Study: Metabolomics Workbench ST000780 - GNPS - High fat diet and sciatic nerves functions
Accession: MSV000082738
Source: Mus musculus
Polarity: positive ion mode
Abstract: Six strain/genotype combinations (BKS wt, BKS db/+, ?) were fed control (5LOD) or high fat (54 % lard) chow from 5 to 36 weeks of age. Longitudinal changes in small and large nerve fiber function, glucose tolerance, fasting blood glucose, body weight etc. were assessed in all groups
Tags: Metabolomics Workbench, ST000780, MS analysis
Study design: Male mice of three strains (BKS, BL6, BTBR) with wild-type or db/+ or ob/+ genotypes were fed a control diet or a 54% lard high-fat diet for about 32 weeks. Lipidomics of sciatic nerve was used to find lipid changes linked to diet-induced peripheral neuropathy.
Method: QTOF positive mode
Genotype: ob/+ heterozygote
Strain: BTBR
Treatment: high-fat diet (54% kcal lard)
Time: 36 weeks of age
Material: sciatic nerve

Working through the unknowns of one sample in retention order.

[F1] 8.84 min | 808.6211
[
[164.0084,1%] C2H8NNaO4P+
[184.0755,2%] C12H10NO+
[264.2676,1%]
[307.2935,1%]
[392.2854,1%]
[417.3366,1%]
[497.2967,1%]
[509.4165,1%]
[521.4541,1%]
[535.4390,1%]
[549.4913,2%] C35H65O4+
[563.4672,1%]
[575.5010,2%]
[577.5226,1%] C37H69O4+
[603.5290,1%]
[603.5478,1%]
[625.5219,1%]
[628.5971,2%]
[645.6155,1%]
[647.5521,1%]
[667.5943,2%]
[726.5658,2%]
[749.5389,1%]
[765.5695,11%]
[773.6683,1%]
[790.6535,6%]
[791.6707,1%]
[808.6150,100%] C45H88NNaO7P+ precursor
]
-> Best ion formula, uncertain: C45H88NNaO7P+. Class: Glycerophospholipids. Another ion of the same compound would help confirm this.

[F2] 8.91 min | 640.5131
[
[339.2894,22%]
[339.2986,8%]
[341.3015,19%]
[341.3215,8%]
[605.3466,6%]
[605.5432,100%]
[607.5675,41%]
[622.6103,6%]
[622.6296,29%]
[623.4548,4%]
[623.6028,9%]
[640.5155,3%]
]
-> Best ion formula, uncertain: C37H70NO7+. The call may need more than this one scan. Much of the strong signal is not assigned to this ion.

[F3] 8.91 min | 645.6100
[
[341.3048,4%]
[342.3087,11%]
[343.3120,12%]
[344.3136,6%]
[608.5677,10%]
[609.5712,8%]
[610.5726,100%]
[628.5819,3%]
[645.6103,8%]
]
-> Reads as inorganic or metal-containing ion.

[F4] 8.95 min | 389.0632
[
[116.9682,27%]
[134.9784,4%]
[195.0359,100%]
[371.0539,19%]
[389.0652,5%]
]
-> The ion at 195.0359 would be the monomer if this is a proton-bound dimer. Precursor loses H2O to 371.0539. No confident formula. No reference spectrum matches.

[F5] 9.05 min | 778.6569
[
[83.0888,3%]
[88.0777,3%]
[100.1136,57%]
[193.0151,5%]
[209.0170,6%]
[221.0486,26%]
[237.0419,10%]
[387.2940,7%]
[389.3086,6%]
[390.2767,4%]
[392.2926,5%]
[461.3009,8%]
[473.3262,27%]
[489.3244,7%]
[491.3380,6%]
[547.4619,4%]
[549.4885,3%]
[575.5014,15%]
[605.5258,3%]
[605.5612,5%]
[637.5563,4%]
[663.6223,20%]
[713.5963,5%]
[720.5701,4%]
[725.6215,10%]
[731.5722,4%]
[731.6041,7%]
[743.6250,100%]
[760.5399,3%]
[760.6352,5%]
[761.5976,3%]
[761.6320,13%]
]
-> Precursor loses NH3 to 761.6320, H2O + NH3 to 743.6250. No confident formula. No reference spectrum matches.

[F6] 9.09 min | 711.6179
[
[59.0635,21%]
[165.0974,1%]
[264.2718,1%]
[397.3341,11%] C24H45O4+
[408.3128,2%]
[409.3317,3%] C25H45O4+
[410.3359,5%]
[411.3249,2%] C23H43N2O4+
[411.3672,4%]
[412.3448,6%] C24H46NO4+
[414.3524,4%]
[423.3441,13%] C21H47N2O6+
[423.3659,6%]
[438.3538,2%]
[577.5022,2%]
[577.5232,15%]
[604.5304,4%]
[605.5380,3%] C38H71NO4+•
[606.5137,1%]
[606.5414,2%]
[693.6818,5%]
[711.6223,100%] C42H83N2O6+ precursor
]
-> Best ion formula, uncertain: C42H83N2O6+. Another ion of the same compound would help confirm this.

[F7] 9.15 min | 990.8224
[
[262.2517,4%] C18H32N+
[264.2675,5%] C18H34N+
[391.2972,2%]
[427.3017,3%]
[528.5134,4%]
[530.5281,3%]
[546.5200,9%]
[548.5441,3%]
[564.5459,2%]
[590.4500,2%]
[866.6685,2%]
[873.7148,7%] C54H98O6P+
[894.7079,2%]
[930.6163,2%]
[972.8187,83%] C60H111NO6P+ loss of H2O
[990.8251,100%] C60H113NO7P+ precursor
]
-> Best ion formula, uncertain: C60H113NO7P+.

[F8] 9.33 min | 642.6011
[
[341.3051,19%] C21H41O3+
[607.5639,100%] C39H75O4+ loss of H2O + NH3
[625.5712,2%]
]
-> Best ion formula, uncertain: C39H80NO5+.

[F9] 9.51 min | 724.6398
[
[100.1126,2%]
[265.2512,2%]
[267.2700,1%]
[338.2758,1%]
[423.3473,39%] C26H47O4+
[425.3635,30%] C26H49O4+
[426.4017,2%]
[427.4071,2%]
[451.3799,2%]
[479.4067,1%]
[605.5475,51%]
[681.4878,1%]
[689.6401,5%]
[706.6924,1%]
[706.7219,2%]
[724.6453,100%] C44H86NO6+ precursor
]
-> Best ion formula, uncertain: C44H86NO6+. A better scan would help confirm this.

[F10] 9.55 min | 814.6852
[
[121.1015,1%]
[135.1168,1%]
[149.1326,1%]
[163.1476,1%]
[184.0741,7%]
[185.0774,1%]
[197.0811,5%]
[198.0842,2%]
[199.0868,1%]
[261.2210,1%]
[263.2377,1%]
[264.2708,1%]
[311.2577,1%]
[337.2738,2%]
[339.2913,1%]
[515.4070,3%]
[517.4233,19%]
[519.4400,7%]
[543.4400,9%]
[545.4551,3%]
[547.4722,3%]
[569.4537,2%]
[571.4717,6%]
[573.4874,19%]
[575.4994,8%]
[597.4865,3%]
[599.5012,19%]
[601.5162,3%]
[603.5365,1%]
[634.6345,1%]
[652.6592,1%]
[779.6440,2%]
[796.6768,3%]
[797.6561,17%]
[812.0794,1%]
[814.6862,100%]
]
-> Precursor loses H2O to 796.6768. No confident formula. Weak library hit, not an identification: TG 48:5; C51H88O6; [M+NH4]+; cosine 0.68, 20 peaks.

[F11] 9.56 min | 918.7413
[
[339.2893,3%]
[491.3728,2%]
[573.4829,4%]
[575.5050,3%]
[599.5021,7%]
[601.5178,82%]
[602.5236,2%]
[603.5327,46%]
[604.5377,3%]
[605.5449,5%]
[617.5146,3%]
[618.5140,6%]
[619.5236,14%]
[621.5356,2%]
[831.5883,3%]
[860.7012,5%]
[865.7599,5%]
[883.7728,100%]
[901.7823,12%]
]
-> Best ion formula, uncertain: C59H98NO6+. What was isolated is the M+2 isotope of that ion.

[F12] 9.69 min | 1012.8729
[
[195.0375,2%]
[239.2373,3%]
[265.2530,9%] C18H33O+
[267.2669,2%]
[285.2444,3%]
[311.2576,6%] C19H35O3+
[313.2736,96%] C19H37O3+
[339.2906,11%] C21H39O3+
[341.3037,6%] C21H41O3+
[373.2723,6%] C24H37O3+
[383.2769,5%]
[391.2815,7%]
[401.2866,8%] C29H37O+
[409.2931,12%] C24H41O5+
[411.3085,3%]
[427.3049,26%] C24H43O6+
[429.3179,6%] C31H41O+
[549.4879,14%]
[551.5022,100%]
[569.5087,9%]
[577.5190,27%] C37H69O4+
[594.5784,9%]
[612.5965,19%] C38H78NO4+
[622.6145,3%]
[640.6205,5%]
[665.5446,2%]
[756.6187,3%]
[977.8524,4%]
]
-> Best ion formula, uncertain: C60H118NO10+. Another ion of the same compound would help confirm this.

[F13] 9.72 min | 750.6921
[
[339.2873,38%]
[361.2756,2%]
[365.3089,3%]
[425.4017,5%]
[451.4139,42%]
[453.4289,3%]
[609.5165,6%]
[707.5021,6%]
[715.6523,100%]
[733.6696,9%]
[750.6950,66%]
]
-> Ion formula C47H92NO5+; adduct and structure open.

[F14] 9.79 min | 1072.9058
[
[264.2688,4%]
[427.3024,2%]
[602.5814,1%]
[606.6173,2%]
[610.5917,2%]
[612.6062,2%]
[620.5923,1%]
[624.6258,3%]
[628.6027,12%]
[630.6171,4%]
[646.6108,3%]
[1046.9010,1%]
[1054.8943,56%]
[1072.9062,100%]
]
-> Ion formula C66H122NO9+; adduct and structure open.

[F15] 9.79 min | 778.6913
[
[221.0474,3%]
[237.0426,1%]
[263.2380,1%] C18H31O+
[473.3285,5%]
[477.3927,1%] C30H53O4+
[479.4078,11%] C30H55O4+
[481.4239,11%] C30H57O4+
[489.3149,1%]
[491.3466,1%]
[491.4106,3%] C31H55O4+
[493.4216,4%]
[505.4236,12%] C32H57O4+
[507.4398,12%] C32H59O4+
[519.4382,8%]
[521.4539,5%]
[522.5200,4%]
[523.4658,1%]
[533.4556,6%] C34H61O4+
[535.4747,6%] C34H63O4+
[540.5310,1%]
[547.4697,3%] C35H63O4+
[549.4840,4%]
[561.4858,7%] C36H65O4+
[563.5016,5%] C36H67O4+
[575.4983,7%]
[577.5182,5%] C37H69O4+
[589.5135,4%]
[591.5314,2%]
[603.5319,4%]
[605.5475,1%] C39H73O4+
[663.6199,1%]
[725.6141,1%]
[743.6192,15%]
[760.7394,1%]
[761.6317,4%]
[778.6882,100%] C48H92NO6+ precursor
]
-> Ion formula C48H92NO6+; adduct and structure open. Class: Glycerolipids. A better scan would help confirm this.
